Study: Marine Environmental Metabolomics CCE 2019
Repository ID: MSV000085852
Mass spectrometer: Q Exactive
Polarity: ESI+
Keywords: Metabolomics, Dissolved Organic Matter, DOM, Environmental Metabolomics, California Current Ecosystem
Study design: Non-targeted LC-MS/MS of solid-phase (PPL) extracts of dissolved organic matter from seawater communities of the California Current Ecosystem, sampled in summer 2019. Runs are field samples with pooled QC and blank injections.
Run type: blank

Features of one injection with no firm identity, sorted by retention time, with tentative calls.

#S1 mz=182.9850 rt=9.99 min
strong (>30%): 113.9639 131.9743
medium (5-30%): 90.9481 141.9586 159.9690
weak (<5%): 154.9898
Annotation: Likely inorganic or metal-containing ion. (p = 0.80)

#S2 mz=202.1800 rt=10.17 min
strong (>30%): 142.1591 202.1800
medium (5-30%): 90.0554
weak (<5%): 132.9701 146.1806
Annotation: Fragment formulas: 142.1591 C9H20N+, 90.0554 C3H8NO2+. Likely formula C11H23NO2 ([M+H]+, ion C11H24NO2+). Class: Carboxylic acids and derivatives. (p = 0.89)

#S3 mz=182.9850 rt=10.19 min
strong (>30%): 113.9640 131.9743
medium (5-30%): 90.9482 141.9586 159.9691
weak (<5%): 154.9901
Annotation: Likely inorganic or metal-containing ion. (p = 0.80)

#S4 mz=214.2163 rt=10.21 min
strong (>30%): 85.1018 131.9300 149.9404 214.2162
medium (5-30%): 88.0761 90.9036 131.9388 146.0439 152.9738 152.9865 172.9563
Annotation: Assigned ions: 88.0761 C4H10NO+, 85.1018 C6H13+. Best ion formula, uncertain: C13H28NO+. Much of the strong signal is not assigned to this ion.

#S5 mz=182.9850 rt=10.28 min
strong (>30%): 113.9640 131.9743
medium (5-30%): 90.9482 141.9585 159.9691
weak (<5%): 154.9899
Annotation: Likely inorganic or metal-containing ion. (p = 0.80)

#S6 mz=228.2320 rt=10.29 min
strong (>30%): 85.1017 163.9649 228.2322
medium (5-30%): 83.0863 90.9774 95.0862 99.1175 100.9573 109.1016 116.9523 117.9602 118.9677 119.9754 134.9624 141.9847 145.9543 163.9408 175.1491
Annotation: Assigned ions: 109.1016 C8H13+, 99.1175 C7H15+, 95.0862 C7H11+, 85.1017 C6H13+. Ion formula C14H30NO+; adduct and structure open.

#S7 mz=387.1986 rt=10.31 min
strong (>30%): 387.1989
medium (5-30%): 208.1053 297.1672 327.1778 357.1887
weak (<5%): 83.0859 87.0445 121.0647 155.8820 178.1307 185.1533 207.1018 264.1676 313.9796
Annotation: Fragments: 357.1887 C16H30NaO7+, 297.1672 C14H26NaO5+. Best ion formula, uncertain: C17H32NaO8+. (p = 0.63)

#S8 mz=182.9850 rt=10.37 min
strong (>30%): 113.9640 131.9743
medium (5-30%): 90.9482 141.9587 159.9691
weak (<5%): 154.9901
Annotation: Likely inorganic or metal-containing ion. (p = 0.80)

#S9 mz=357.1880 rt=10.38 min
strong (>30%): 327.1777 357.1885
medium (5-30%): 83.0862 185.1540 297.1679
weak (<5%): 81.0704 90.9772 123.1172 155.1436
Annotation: Main product ions: 327.1777 C15H28NaO6+, 297.1679 C14H26NaO5+. Best ion formula, uncertain: C16H30NaO7+. (p = 0.62)

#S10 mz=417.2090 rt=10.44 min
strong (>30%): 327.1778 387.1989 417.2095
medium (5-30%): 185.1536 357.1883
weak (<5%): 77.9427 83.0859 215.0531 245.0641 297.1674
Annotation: Likely formula C18H34O9 ([M+Na]+, ion C18H34NaO9+). Another ion of the same compound would help confirm this. (p = 0.87)

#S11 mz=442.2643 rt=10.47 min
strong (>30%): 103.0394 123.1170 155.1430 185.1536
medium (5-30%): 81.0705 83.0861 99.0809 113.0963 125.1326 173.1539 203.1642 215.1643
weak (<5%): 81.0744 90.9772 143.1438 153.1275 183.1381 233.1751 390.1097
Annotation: Fragments: 185.1536 C11H21O2+, 155.1430 C10H19O+. Likely formula C19H36O10 ([M+NH4]+, ion C19H40NO10+). (p = 0.86)

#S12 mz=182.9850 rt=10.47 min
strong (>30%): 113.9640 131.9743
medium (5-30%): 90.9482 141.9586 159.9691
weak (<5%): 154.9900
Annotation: Likely inorganic or metal-containing ion. (p = 0.80)

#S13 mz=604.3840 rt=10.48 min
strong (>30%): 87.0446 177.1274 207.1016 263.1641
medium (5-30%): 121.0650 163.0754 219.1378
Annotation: Assigned ions: 263.1641 C16H23O3+, 207.1016 C12H15O3+, 177.1274 C12H17O+, 87.0446 C4H7O2+. [M+NH4]+ of C34H50O8, probably Cc1cc(CCC(=O)OCCOCCOCCOC(=O)CCc2cc(C)c(O)c(C(C)(C)C)c2)cc(C(C)(C)C)c1O. Class: Benzene and substituted derivatives. (p = 0.85).
Possible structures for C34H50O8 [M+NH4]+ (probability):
Cc1cc(CCC(=O)OCCOCCOCCOC(=O)CCc2cc(C)c(O)c(C(C)(C)C)c2)cc(C(C)(C)C)c1O 85%
other 15%

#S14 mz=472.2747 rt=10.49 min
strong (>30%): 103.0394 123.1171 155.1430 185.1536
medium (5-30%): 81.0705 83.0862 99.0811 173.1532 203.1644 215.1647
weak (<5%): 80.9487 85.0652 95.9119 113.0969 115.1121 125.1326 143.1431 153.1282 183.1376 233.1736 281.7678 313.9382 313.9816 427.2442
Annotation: Fragment formulas: 203.1644 C11H23O3+, 185.1536 C11H21O2+, 173.1532 C10H21O2+, 155.1430 C10H19O+, 123.1171 C9H15+, 103.0394 C4H7O3+. Likely formula C20H38O11 ([M+NH4]+, ion C20H42NO11+). (p = 0.86)

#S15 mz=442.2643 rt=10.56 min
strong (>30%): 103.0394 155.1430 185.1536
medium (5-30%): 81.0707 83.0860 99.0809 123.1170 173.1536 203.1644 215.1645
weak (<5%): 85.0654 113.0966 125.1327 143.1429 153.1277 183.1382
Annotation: Peaks explained: 185.1536 C11H21O2+, 155.1430 C10H19O+, 123.1170 C9H15+, 103.0394 C4H7O3+. Likely formula C19H36O10 ([M+NH4]+, ion C19H40NO10+). (p = 0.86)

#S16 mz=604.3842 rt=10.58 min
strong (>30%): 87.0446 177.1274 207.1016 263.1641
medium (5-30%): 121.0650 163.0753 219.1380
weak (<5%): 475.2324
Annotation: Main product ions: 263.1641 C16H23O3+, 177.1274 C12H17O+. [M+NH4]+ of C34H50O8, probably Cc1cc(CCC(=O)OCCOCCOCCOC(=O)CCc2cc(C)c(O)c(C(C)(C)C)c2)cc(C(C)(C)C)c1O. Class: Benzene and substituted derivatives. (p = 0.85).
Possible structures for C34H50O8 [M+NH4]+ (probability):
Cc1cc(CCC(=O)OCCOCCOCCOC(=O)CCc2cc(C)c(O)c(C(C)(C)C)c2)cc(C(C)(C)C)c1O 85%
other 15%

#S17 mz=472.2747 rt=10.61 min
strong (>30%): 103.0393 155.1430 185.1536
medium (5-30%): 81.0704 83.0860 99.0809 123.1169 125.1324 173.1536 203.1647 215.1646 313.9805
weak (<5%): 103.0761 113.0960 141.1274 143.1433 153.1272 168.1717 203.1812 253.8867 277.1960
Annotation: Fragments: 215.1646 C12H23O3+, 185.1536 C11H21O2+, 173.1536 C10H21O2+, 155.1430 C10H19O+, 123.1169 C9H15+, 103.0393 C4H7O3+. Likely formula C20H38O11 ([M+NH4]+, ion C20H42NO11+). (p = 0.86)

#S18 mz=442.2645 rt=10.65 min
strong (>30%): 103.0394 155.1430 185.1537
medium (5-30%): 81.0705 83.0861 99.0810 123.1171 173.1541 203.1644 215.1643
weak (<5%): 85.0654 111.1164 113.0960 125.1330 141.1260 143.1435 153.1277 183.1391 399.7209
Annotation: Main product ions: 185.1537 C11H21O2+, 155.1430 C10H19O+. Likely formula C19H36O10 ([M+NH4]+, ion C19H40NO10+). (p = 0.86)

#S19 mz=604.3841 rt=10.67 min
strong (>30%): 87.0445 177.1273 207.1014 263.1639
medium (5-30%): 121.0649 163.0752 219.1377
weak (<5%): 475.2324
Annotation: [M+NH4]+ of C34H50O8, probably Cc1cc(CCC(=O)OCCOCCOCCOC(=O)CCc2cc(C)c(O)c(C(C)(C)C)c2)cc(C(C)(C)C)c1O. Class: Benzene and substituted derivatives. (p = 0.85).
Possible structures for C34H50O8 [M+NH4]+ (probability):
Cc1cc(CCC(=O)OCCOCCOCCOC(=O)CCc2cc(C)c(O)c(C(C)(C)C)c2)cc(C(C)(C)C)c1O 85%
other 15%
